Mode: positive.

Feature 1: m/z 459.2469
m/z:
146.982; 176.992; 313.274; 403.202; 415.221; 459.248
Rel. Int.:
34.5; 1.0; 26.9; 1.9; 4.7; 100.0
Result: Tentatively C=COP(=O)(O)OCC(O)COC(=O)CCCCCCCCCCCCCCC or a related isomer (C21H41O7P, [M+Na]+). Class: Glycerophospholipids. Confidence 0.51. RT = 7.6 min.
Assigned peaks: 146.982: C2H5NaO4P+; 313.274: C19H37O3+; 415.221: C19H37NaO6P+ loss of C2H4O; 459.248: C21H41NaO7P+ (precursor)
Candidates for C21H41O7P [M+Na]+, with the chance of each: C=COP(=O)(O)OCC(O)COC(=O)CCCCCCCCCCCCCCC (0.25); CCCCCCCCCCCCCCCC(=O)OCC(O)COP1(=O)OCCO1 (in silico) (0.10); none of these (0.65)

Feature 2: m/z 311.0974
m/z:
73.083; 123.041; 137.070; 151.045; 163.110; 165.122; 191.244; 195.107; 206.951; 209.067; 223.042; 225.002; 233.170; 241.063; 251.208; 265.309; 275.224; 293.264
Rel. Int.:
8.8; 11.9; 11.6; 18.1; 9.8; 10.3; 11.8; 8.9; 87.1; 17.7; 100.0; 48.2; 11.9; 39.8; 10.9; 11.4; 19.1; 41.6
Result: Reads as siloxane background ion. A better scan would help confirm this. Confidence 0.93. RT = 8.3 min

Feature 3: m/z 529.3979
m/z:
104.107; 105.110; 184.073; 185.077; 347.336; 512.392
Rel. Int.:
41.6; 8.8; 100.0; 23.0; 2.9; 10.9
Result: By mass alone: 104.107 C5H14NO+. Often a marker: 104.107 (choline); isomers are possible. Candidate ion formulas, none certain: C25H58N2O7P+, score 0.09. RT = 7.8 min

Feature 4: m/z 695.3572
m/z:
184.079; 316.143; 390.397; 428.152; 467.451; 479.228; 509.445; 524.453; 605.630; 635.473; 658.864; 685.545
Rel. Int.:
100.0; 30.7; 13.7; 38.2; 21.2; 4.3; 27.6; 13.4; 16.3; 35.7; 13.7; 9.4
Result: Best ion formula, uncertain: C35H57N2O8P2+. This ion alone may not settle the call. RT = 8.0 min

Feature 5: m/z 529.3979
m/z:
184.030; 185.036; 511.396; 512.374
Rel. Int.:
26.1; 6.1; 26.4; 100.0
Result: Best ion formula, uncertain: C32H53N2O4+. A better scan would help confirm this. Confidence 0.81. RT = 7.8 min.
Assigned peaks: 512.374: C32H50NO4+ loss of NH3

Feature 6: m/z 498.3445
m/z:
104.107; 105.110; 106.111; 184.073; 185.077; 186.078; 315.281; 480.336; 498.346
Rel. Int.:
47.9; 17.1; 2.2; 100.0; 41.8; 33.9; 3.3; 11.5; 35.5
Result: Best ion formula, uncertain: C24H51NO7P+. What was isolated is the M+2 isotope of that ion. Confidence 0.72. RT = 7.7 min

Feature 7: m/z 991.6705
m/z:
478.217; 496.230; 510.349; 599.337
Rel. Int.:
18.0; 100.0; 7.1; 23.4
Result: Composition C48H101N2O14P2+; not identified further. A better scan would help confirm this. Confidence 0.97. RT = 7.7 min

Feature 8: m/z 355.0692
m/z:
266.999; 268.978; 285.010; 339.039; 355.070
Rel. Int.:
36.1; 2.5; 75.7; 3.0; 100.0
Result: Reads as siloxane background ion. Confidence 0.95. RT = 7.4 min

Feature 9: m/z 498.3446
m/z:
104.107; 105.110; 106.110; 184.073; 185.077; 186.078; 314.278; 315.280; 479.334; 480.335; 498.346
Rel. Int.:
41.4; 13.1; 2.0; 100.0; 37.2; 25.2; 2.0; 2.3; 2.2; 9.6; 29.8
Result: Best ion formula, uncertain: C24H51NO7P+. What was isolated is the M+2 isotope of that ion. Confidence 0.83. RT = 7.5 min

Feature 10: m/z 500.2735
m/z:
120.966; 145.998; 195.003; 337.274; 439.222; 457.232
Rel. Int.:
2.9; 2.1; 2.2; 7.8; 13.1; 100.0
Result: Tentatively the lipid LPE 18:2 (C23H44NO7P, [M+Na]+). Confidence 0.53. RT = 7.1 min.
Assigned peaks: 337.274: C21H37O3+; 439.222: C21H37NaO6P+ loss of C2H7NO; 457.232: C21H39NaO7P+ loss of C2H5N

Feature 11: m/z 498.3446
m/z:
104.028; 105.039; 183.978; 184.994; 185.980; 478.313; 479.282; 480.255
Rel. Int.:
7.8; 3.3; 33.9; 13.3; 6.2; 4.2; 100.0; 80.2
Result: Best ion formula, uncertain: C24H51NO7P+. What was isolated is the M+2 isotope of that ion. RT = 7.5 min

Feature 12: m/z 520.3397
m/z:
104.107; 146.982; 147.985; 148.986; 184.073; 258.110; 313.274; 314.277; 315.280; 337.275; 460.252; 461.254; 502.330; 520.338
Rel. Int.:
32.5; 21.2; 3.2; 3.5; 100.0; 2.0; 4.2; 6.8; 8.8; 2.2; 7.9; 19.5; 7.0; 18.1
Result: Tentatively the lipid LPC 18:2 (C26H50NO7P, [M+H]+). Confidence 0.59. RT = 7.3 min.
Assigned peaks: 104.107: C5H14NO+; 184.073: C5H15NO4P+; 313.274: C19H37O3+; 502.330: C26H49NO6P+ loss of H2O; 520.338: C26H51NO7P+ (precursor)

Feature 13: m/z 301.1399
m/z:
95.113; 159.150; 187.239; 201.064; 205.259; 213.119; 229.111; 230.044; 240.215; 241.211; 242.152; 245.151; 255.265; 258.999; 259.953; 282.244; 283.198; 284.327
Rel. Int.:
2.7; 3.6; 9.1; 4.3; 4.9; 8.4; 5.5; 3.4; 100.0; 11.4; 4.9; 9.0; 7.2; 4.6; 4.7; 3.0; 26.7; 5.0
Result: Composition C16H22NaO4+; not identified further. This ion alone may not settle the call. Some main peaks are unassigned, so the spectrum may be mixed. RT = 8.1 min

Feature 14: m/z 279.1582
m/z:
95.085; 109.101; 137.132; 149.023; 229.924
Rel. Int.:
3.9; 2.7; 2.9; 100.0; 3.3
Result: Likely formula C16H22O4 ([M+H]+, ion C16H23O4+). Class: Benzene and substituted derivatives. Confidence 0.91. RT = 7.6 min.
Assigned peaks: 149.023: C8H5O3+
Candidates for C16H22O4 [M+H]+, with the chance of each: Dibutyl phthalate, CCCCOC(=O)c1ccccc1C(=O)OCCCC (0.30); Diisobutyl phthalate, CC(C)COC(=O)c1ccccc1C(=O)OCC(C)C (0.08); MEHP, CCCCC(CC)COC(=O)c1ccccc1C(=O)O (0.05); Octyl hydrogen phthalate, CCCCCCCCOC(=O)c1ccccc1C(=O)O (0.05); none of these (0.52)

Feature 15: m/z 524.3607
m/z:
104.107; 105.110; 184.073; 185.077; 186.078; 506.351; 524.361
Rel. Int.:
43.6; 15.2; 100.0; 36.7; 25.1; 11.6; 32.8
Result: Composition C26H53NO7P+; not identified further. Class: Glycerophospholipids. What was isolated is the M+2 isotope of that ion. Confidence 0.97. RT = 7.8 min

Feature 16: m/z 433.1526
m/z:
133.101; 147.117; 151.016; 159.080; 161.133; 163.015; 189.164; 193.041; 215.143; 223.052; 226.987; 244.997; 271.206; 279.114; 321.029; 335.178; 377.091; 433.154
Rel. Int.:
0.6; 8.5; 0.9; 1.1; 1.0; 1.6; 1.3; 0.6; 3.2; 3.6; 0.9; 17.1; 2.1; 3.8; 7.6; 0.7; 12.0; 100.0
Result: Neutral losses: C4H8 to 377.091. By mass alone: 161.133 C12H17+, 147.117 C11H15+. Candidate ion formulas, none certain: C19H31O7P2+, score 0.41; C24H27NaO4P+, score 0.13. RT = 7.6 min

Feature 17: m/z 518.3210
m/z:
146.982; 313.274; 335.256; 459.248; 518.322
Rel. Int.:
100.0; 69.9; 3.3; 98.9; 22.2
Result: Tentatively the lipid LPC 16:0 (C24H50NO7P, [M+Na]+). Confidence 0.64. RT = 7.2 min.
Assigned peaks: 146.982: C2H5NaO4P+; 313.274: C19H37O3+; 459.248: C21H41NaO7P+ loss of C3H9N; 518.322: C24H50NNaO7P+ (precursor)

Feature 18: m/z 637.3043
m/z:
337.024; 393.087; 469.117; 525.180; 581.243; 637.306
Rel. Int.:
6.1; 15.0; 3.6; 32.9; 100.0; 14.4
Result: Best ion formula, uncertain: C33H51O8P2+. This ion alone may not settle the call. Confidence 0.72. RT = 8.0 min.
Assigned peaks: 337.024: C11H15O8P2+; 393.087: C15H23O8P2+; 525.180: C25H35O8P2+; 581.243: C29H43O8P2+ loss of C4H8; 637.306: C33H51O8P2+ (precursor)

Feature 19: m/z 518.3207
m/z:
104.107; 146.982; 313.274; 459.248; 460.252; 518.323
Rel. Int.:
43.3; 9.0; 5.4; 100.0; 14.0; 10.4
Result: Likely the lipid LPC 16:0 (C24H50NO7P, [M+Na]+). Confidence 0.72. RT = 7.5 min.
Assigned peaks: 104.107: C5H14NO+; 146.982: C2H5NaO4P+; 313.274: C19H37O3+; 459.248: C21H41NaO7P+ loss of C3H9N; 518.323: C24H50NNaO7P+ (precursor)

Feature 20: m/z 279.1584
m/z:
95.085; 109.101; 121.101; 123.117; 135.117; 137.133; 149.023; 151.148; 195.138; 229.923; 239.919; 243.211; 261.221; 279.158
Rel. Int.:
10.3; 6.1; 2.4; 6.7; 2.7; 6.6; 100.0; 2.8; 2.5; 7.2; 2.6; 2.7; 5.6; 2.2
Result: Likely formula C16H22O4 ([M+H]+, ion C16H23O4+). Class: Benzene and substituted derivatives. Confidence 0.96. RT = 8.0 min.
Assigned peaks: 95.085: C7H11+; 109.101: C8H13+; 123.117: C9H15+; 137.133: C10H17+; 149.023: C8H5O3+; 279.158: C16H23O4+ (precursor)
Candidates for C16H22O4 [M+H]+, with the chance of each: Dibutyl phthalate, CCCCOC(=O)c1ccccc1C(=O)OCCCC (0.30); Diisobutyl phthalate, CC(C)COC(=O)c1ccccc1C(=O)OCC(C)C (0.07); MEHP, CCCCC(CC)COC(=O)c1ccccc1C(=O)O (0.05); none of these (0.58)

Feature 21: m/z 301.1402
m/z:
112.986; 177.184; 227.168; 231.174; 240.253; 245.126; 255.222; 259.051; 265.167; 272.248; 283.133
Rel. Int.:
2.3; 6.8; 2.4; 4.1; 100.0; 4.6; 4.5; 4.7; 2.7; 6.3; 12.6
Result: Composition C16H22NaO4+; not identified further. This ion alone may not settle the call. Some main peaks are unassigned, so the spectrum may be mixed. RT = 7.2 min

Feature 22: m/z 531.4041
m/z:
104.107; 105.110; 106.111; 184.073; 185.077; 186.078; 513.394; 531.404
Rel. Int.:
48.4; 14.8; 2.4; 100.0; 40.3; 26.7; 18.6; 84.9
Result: Neutral losses: H2O to 513.394. By mass alone: 104.107 C5H14NO+. Often a marker: 104.107 (choline); isomers are possible. RT = 7.7 min

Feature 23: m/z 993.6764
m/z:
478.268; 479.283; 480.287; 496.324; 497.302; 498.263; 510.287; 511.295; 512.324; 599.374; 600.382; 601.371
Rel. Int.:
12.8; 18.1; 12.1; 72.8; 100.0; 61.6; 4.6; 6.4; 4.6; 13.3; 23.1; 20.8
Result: Best ion formula, uncertain: C48H101N2O14P2+. What was isolated is the M+2 isotope of that ion. Confidence 0.87. RT = 7.6 min

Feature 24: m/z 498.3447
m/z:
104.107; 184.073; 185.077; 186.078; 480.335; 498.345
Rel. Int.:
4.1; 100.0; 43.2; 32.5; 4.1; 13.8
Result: Best ion formula, uncertain: C24H51NO7P+. Class: Glycerophospholipids. What was isolated is the M+2 isotope of that ion. Confidence 0.88. RT = 7.3 min

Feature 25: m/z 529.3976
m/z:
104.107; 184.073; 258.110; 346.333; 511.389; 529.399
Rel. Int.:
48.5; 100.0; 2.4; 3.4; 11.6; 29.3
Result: Neutral losses: H2O to 511.389. Candidate ion formulas, none certain: C32H53N2O4+, score 0.65; C25H58N2O7P+, score 0.32. If right, neutral C32H52N2O4, [M+H]+. Under C32H53N2O4+: main product ions: 511.389 C32H51N2O3+, 104.107 C5H14NO+. RT = 7.9 min

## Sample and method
Source: Homo sapiens
Instrument: LTQ Velos ETD
This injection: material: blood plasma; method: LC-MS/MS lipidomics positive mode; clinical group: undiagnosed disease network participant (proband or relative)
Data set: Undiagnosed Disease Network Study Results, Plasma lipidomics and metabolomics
